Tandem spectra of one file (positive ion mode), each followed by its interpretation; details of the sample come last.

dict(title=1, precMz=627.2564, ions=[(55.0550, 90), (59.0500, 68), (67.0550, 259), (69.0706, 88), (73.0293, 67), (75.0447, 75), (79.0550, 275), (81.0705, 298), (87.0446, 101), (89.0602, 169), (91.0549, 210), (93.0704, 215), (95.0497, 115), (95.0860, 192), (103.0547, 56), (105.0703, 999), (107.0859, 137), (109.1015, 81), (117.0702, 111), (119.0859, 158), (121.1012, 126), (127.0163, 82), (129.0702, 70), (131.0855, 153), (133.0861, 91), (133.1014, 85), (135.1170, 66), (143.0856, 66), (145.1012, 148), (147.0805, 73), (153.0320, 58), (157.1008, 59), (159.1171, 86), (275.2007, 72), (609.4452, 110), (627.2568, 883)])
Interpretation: Ranked ion formulas (unconfirmed): C35H40NaO9+, score 0.27. Low-mass fragments fit 159.1171 C12H15+, 157.1008 C12H13+, 145.1012 C11H13+, 143.0856 C11H11+, 135.1170 C10H15+, 133.1014 C10H13+, 133.0861 C6H13O3+, 131.0855 C10H11+, 129.0702 C10H9+, 121.1012 C9H13+, 119.0859 C9H11+, 117.0702 C9H9+, 109.1015 C8H13+, 107.0859 C8H11+, 105.0703 C8H9+, 103.0547 C8H7+, 95.0860 C7H11+, 95.0497 C6H7O+, 93.0704 C7H9+, 91.0549 C7H7+, 89.0602 C4H9O2+, 87.0446 C4H7O2+, 81.0705 C6H9+, 75.0447 C3H7O2+. Collision energy 27.5.

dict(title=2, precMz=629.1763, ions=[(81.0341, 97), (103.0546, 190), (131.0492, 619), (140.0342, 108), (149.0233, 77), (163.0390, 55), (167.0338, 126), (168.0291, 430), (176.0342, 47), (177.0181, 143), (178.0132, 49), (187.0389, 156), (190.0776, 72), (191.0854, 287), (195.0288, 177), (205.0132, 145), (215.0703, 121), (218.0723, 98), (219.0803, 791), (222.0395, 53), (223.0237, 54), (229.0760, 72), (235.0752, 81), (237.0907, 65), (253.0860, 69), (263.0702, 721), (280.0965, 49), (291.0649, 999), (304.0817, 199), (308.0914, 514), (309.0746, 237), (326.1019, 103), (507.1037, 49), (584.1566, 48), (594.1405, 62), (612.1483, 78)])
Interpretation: Ranked ion formulas (unconfirmed): C33H29N2O11+, score 0.69. The first would be C33H28N2O11 as [M+H]+. Assuming C33H29N2O11+: fragment formulas: 594.1405 C33H24NO10+, 584.1566 C32H26NO10+, 507.1037 C25H19N2O10+, 326.1019 C18H16NO5+, 308.0914 C18H14NO4+, 304.0817 C15H14NO6+, 291.0649 C18H11O4+, 280.0965 C17H14NO3+, 263.0702 C17H11O3+, 253.0860 C16H13O3+, 237.0907 C16H13O2+, 235.0752 C16H11O2+, 229.0760 C16H9N2+, 223.0237 C10H7O6+, 222.0395 C10H8NO5+, 219.0803 C16H11O+, 215.0703 C13H11O3+, 195.0288 C9H7O5+, 191.0854 C15H11+, 187.0389 C11H7O3+, 177.0181 C9H5O4+, 176.0342 C9H6NO3+, 168.0291 C7H6NO4+, 167.0338 C8H7O4+, 163.0390 C9H7O3+, 149.0233 C8H5O3+, 140.0342 C6H6NO3+, 131.0492 C9H7O+, 103.0546 C8H7+, 81.0341 C5H5O+. Collision energy 27.5.

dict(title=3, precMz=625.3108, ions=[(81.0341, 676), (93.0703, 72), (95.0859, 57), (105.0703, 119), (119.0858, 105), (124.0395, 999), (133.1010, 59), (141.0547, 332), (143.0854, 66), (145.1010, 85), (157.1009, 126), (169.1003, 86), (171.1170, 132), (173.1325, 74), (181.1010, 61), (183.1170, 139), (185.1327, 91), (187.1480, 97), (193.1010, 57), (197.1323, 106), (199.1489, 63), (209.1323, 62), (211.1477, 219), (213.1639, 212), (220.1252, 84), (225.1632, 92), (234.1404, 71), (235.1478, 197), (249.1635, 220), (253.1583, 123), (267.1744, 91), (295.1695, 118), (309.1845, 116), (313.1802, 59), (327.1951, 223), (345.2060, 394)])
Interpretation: Low-mass fragments fit 173.1325 C13H17+, 171.1170 C13H15+, 157.1009 C12H13+, 145.1010 C11H13+, 143.0854 C11H11+, 141.0547 C7H9O3+, 133.1010 C10H13+, 124.0395 C6H6NO2+, 119.0858 C9H11+, 105.0703 C8H9+, 95.0859 C7H11+, 93.0703 C7H9+, 81.0341 C5H5O+. Collision energy 27.5.

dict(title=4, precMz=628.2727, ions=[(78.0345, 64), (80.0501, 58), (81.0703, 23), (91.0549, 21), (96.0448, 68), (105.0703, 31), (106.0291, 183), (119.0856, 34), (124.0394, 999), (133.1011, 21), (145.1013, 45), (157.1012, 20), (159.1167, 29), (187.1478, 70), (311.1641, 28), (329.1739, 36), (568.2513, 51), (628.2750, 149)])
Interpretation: Ranked ion formulas (unconfirmed): C26H47NO14P+, score 0.37; C31H43NNaO11+, score 0.10. Low-mass fragments fit 124.0394 C6H6NO2+, 96.0448 C5H6NO+, 80.0501 C5H6N+, 78.0345 C5H4N+. Collision energy 27.5.

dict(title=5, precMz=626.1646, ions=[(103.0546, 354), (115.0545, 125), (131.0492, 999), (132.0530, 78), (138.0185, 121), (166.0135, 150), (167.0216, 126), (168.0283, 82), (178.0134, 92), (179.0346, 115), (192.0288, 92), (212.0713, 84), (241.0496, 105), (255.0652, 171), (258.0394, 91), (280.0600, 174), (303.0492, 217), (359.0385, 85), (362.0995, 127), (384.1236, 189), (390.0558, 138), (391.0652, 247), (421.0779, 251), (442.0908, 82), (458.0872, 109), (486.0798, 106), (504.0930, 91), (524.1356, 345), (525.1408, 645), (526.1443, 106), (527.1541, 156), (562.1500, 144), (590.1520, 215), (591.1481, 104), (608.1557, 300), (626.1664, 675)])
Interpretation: Ranked ion formulas (unconfirmed): C22H38NNaO14PS+, score 0.22. Losses from the precursor: H2O to 608.1557, CH2O2 + H2O to 562.1500. Low-mass fragments fit 115.0545 C9H7+, 103.0546 C8H7+. Collision energy 27.5.

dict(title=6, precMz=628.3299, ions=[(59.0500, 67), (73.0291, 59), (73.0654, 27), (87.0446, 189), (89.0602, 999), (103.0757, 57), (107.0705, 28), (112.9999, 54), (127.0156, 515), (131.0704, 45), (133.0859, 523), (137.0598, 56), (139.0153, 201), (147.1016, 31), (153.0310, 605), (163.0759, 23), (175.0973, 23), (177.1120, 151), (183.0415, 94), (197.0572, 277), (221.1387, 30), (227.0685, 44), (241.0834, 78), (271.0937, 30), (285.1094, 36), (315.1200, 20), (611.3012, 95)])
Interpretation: Best ion formula, uncertain: C27H46N7O10+. The call may need more than this one scan. (p = 0.55). Collision energy 27.5.
Peak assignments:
- 59.0500 = C3H7O+
- 73.0291 = C3H5O2+
- 87.0446 = C4H7O2+
- 89.0602 = C4H9O2+
- 103.0757 = C5H11O2+
- 131.0704 = C6H11O3+
- 133.0859 = C6H13O3+
- 137.0598 = C8H9O2+
- 177.1120 = C8H17O4+
- 197.0572 = C9H5N6+
- 227.0685 = C10H7N6O+
- 241.0834 = C11H9N6O+

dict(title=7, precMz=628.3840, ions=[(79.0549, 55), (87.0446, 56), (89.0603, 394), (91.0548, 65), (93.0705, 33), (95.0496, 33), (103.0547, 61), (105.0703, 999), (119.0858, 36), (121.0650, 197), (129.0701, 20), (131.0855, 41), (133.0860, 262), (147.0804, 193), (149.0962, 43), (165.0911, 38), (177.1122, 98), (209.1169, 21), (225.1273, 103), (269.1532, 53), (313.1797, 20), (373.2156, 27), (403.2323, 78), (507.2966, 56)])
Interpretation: Ranked ion formulas (unconfirmed): C36H54NO8+, score 0.71. Assuming C36H54NO8+: assigned ions: 507.2966 C28H43O8+, 403.2323 C20H35O8+, 269.1532 C18H21O2+, 225.1273 C16H17O+, 149.0962 C10H13O+, 147.0804 C10H11O+, 131.0855 C10H11+, 121.0650 C8H9O+, 105.0703 C8H9+, 103.0547 C8H7+, 91.0548 C7H7+, 87.0446 C4H7O2+, 79.0549 C6H7+. Collision energy 27.5.

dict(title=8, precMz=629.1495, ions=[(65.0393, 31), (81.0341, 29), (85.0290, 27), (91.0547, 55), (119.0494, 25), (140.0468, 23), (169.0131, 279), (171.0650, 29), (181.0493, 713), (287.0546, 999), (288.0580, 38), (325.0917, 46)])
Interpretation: Ranked ion formulas (unconfirmed): C30H29O15+, score 0.89. The first would be C30H28O15 as [M+H]+. Assuming C30H29O15+: peaks explained: 325.0917 C15H17O8+, 287.0546 C15H11O6+, 181.0493 C9H9O4+, 169.0131 C7H5O5+, 91.0547 C7H7+. Collision energy 27.5.

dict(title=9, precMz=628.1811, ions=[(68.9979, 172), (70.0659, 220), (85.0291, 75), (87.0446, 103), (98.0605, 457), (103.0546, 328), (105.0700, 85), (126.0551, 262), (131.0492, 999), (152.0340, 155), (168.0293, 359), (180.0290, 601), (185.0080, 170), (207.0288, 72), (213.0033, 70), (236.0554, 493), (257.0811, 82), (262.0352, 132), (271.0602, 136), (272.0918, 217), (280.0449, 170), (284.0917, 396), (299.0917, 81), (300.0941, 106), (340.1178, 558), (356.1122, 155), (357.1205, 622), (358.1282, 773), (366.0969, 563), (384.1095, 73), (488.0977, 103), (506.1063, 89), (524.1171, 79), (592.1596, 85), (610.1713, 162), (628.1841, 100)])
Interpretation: Ranked ion formulas (unconfirmed): C34H30NO11+, score 0.84. Assuming C34H30NO11+: assigned ions: 610.1713 C34H28NO10+, 592.1596 C34H26NO9+, 488.0977 C26H18NO9+, 384.1095 C20H18NO7+, 366.0969 C20H16NO6+, 358.1282 C19H20NO6+, 356.1122 C19H18NO6+, 340.1178 C19H18NO5+, 299.0917 C17H15O5+, 284.0917 C16H14NO4+, 280.0449 C12H10NO7+, 272.0918 C15H14NO4+, 271.0602 C15H11O5+, 262.0352 C12H8NO6+, 257.0811 C15H13O4+, 236.0554 C11H10NO5+, 213.0033 C8H5O7+, 207.0288 C10H7O5+, 185.0080 C7H5O6+, 180.0290 C8H6NO4+, 168.0293 C7H6NO4+, 152.0340 C7H6NO3+, 131.0492 C9H7O+, 126.0551 C6H8NO2+, 105.0700 C8H9+, 103.0546 C8H7+, 98.0605 C5H8NO+, 87.0446 C4H7O2+, 85.0291 C4H5O2+, 70.0659 C4H8N+, 68.9979 C3HO2+. Losses from the precursor: H2O to 610.1713. Collision energy 27.5.

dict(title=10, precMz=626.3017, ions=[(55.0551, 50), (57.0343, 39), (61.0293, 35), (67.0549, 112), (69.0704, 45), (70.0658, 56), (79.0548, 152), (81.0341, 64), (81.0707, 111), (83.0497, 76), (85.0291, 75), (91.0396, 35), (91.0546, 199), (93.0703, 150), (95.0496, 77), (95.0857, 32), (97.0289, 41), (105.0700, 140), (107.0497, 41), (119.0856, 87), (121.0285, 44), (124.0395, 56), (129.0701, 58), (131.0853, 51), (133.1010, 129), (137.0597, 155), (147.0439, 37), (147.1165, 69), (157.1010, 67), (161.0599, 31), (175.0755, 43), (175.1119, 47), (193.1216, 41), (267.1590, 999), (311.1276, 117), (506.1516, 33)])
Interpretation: Best ion formula, uncertain: C27H48NO15+. (p = 0.58). Collision energy 27.5.
Candidates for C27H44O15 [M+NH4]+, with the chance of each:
- CC1CCC2C(C)C(OC3OC(CO)C(OC4OC(CO)C(O)C(O)C4O)C(O)C3O)OC3OC4(C)CCC1C32OO4: 0.19
- CC1CCC2C(C)C(OC3C(CO)OC(OC4C(CO)OC(O)C(O)C4O)C(O)C3O)OC3OC4(C)CCC1C32OO4: 0.06
- not listed: 0.75
Peak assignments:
- 55.0551 = C4H7+
- 67.0549 = C5H7+
- 69.0704 = C5H9+
- 79.0548 = C6H7+
- 81.0341 = C5H5O+
- 81.0707 = C6H9+
- 83.0497 = C5H7O+
- 85.0291 = C4H5O2+
- 91.0546 = C7H7+
- 93.0703 = C7H9+
- 95.0496 = C6H7O+
- 97.0289 = C5H5O2+
- 105.0700 = C8H9+
- 107.0497 = C7H7O+
- 119.0856 = C9H11+
- 121.0285 = C7H5O2+
- 129.0701 = C10H9+
- 131.0853 = C10H11+
- 133.1010 = C10H13+
- 137.0597 = C8H9O2+
- 147.1165 = C11H15+
- 157.1010 = C12H13+
- 175.0755 = C11H11O2+
- 175.1119 = C12H15O+
- 267.1590 = C15H23O4+
- 311.1276 = C19H19O4+

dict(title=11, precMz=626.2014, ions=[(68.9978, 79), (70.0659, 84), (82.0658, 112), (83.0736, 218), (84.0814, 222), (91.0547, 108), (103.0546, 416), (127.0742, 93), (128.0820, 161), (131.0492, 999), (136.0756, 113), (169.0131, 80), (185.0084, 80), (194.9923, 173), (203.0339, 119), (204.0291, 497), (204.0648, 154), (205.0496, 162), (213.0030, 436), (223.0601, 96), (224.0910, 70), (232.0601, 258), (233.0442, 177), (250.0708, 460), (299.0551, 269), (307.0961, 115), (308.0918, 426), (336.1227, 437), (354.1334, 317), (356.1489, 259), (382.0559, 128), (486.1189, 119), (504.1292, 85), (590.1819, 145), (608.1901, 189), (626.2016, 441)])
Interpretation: Ranked ion formulas (unconfirmed): C35H32NO10+, score 0.66. Assuming C35H32NO10+: main product ions: 608.1901 C35H30NO9+, 590.1819 C35H28NO8+, 504.1292 C27H22NO9+, 486.1189 C27H20NO8+, 382.0559 C19H12NO8+, 356.1489 C20H22NO5+, 354.1334 C20H20NO5+, 336.1227 C20H18NO4+, 308.0918 C18H14NO4+, 307.0961 C19H15O4+, 299.0551 C16H11O6+, 250.0708 C12H12NO5+, 233.0442 C12H9O5+, 232.0601 C12H10NO4+, 223.0601 C11H11O5+, 213.0030 C8H5O7+, 205.0496 C11H9O4+, 204.0648 C11H10NO3+, 204.0291 C10H6NO4+, 203.0339 C11H7O4+, 185.0084 C7H5O6+, 169.0131 C7H5O5+, 136.0756 C8H10NO+, 131.0492 C9H7O+, 103.0546 C8H7+, 91.0547 C7H7+, 84.0814 C5H10N+, 82.0658 C5H8N+, 70.0659 C4H8N+, 68.9978 C3HO2+. Losses from the precursor: H2O to 608.1901, 2 H2O to 590.1819. Collision energy 27.5.

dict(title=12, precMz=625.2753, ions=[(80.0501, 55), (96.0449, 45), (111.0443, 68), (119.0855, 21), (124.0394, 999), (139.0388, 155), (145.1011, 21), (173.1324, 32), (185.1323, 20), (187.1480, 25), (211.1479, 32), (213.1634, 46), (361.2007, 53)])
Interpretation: Best ion formula, uncertain: C33H41N2O10+. (p = 0.81). Collision energy 27.5.
Peak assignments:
- 80.0501 = C5H6N+
- 96.0449 = C5H6NO+
- 111.0443 = C6H7O2+
- 124.0394 = C6H6NO2+
- 139.0388 = C7H7O3+
- 213.1634 = C16H21+
- 361.2007 = C21H29O5+

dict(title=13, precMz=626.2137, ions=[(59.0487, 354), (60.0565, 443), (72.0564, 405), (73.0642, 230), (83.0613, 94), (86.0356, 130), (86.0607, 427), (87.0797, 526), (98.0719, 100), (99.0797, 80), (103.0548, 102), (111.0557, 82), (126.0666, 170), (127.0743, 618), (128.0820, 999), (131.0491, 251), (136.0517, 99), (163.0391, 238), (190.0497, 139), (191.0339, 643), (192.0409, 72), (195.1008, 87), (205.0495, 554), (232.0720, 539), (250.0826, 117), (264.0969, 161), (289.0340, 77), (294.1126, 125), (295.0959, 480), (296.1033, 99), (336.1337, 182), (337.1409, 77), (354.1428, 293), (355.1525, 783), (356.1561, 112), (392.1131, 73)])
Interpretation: Ranked ion formulas (unconfirmed): C34H32N3O9+, score 0.17. Low-mass fragments fit 128.0820 C5H10N3O+, 126.0666 C5H8N3O+, 111.0557 C5H7N2O+, 103.0548 C8H7+, 86.0607 C4H8NO+, 59.0487 C3H7O+. Collision energy 27.5.

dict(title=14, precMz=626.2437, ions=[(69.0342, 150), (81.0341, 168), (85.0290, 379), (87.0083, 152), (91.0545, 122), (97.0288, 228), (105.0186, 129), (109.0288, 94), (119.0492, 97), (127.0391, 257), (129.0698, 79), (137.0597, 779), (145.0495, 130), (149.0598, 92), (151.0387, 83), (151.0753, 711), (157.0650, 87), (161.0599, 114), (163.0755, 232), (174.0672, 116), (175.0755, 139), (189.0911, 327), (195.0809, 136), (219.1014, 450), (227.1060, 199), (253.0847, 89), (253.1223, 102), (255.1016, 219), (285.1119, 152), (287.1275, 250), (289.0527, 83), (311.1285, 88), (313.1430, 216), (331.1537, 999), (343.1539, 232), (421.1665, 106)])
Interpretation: Likely formula C29H36O14 ([M+NH4]+, ion C29H40NO14+). (p = 0.90). Collision energy 27.5.
Candidates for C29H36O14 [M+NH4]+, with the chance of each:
- COc1cc(C2Oc3c(OC)cc(CCCO)cc3C2COC2OC(COC(=O)CC(=O)O)C(O)C(O)C2O)ccc1O (in silico): 0.21
- not listed: 0.79
Peak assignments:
- 69.0342 = C4H5O+
- 81.0341 = C5H5O+
- 85.0290 = C4H5O2+
- 87.0083 = C3H3O3+
- 91.0545 = C7H7+
- 97.0288 = C5H5O2+
- 105.0186 = C3H5O4+
- 109.0288 = C6H5O2+
- 119.0492 = C8H7O+
- 127.0391 = C6H7O3+
- 129.0698 = C10H9+
- 137.0597 = C8H9O2+
- 145.0495 = C6H9O4+
- 149.0598 = C9H9O2+
- 151.0387 = C8H7O3+
- 151.0753 = C9H11O2+
- 157.0650 = C11H9O+
- 161.0599 = C10H9O2+
- 163.0755 = C10H11O2+
- 174.0672 = C11H10O2+•
- 175.0755 = C11H11O2+
- 189.0911 = C12H13O2+
- 195.0809 = C14H11O+
- 219.1014 = C13H15O3+
- 227.1060 = C15H15O2+
- 253.1223 = C17H17O2+
- 255.1016 = C16H15O3+
- 285.1119 = C17H17O4+
- 287.1275 = C17H19O4+
- 311.1285 = C19H19O4+
- 313.1430 = C19H21O4+
- 331.1537 = C19H23O5+
- 343.1539 = C20H23O5+

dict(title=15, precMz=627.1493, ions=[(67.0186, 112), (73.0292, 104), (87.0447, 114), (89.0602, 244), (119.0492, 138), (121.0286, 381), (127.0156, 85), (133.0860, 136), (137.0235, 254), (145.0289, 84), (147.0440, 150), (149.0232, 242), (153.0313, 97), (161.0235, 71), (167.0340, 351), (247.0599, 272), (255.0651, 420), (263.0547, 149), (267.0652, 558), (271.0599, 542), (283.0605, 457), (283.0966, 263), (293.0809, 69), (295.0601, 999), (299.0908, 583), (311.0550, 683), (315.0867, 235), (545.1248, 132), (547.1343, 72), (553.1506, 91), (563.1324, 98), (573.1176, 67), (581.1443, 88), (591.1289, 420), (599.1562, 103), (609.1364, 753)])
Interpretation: Best ion formula, uncertain: C34H27O12+. (p = 0.57). Collision energy 27.5.
Peak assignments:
- 67.0186 = C4H3O+
- 73.0292 = C3H5O2+
- 87.0447 = C4H7O2+
- 89.0602 = C4H9O2+
- 119.0492 = C8H7O+
- 121.0286 = C7H5O2+
- 133.0860 = C6H13O3+
- 137.0235 = C7H5O3+
- 145.0289 = C9H5O2+
- 147.0440 = C9H7O2+
- 149.0232 = C8H5O3+
- 161.0235 = C9H5O3+
- 167.0340 = C8H7O4+
- 247.0599 = C13H11O5+
- 255.0651 = C15H11O4+
- 263.0547 = C13H11O6+
- 267.0652 = C16H11O4+
- 271.0599 = C15H11O5+
- 283.0605 = C16H11O5+
- 283.0966 = C17H15O4+
- 293.0809 = C18H13O4+
- 295.0601 = C17H11O5+
- 299.0908 = C17H15O5+
- 311.0550 = C17H11O6+
- 315.0867 = C17H15O6+
- 545.1248 = C33H21O8+
- 553.1506 = C32H25O9+
- 563.1324 = C33H23O9+
- 573.1176 = C34H21O9+
- 581.1443 = C33H25O10+
- 591.1289 = C34H23O10+
- 599.1562 = C33H27O11+

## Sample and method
Species named by the depositors: Scutellaria barbata
MS platform: Q Exactive
Study: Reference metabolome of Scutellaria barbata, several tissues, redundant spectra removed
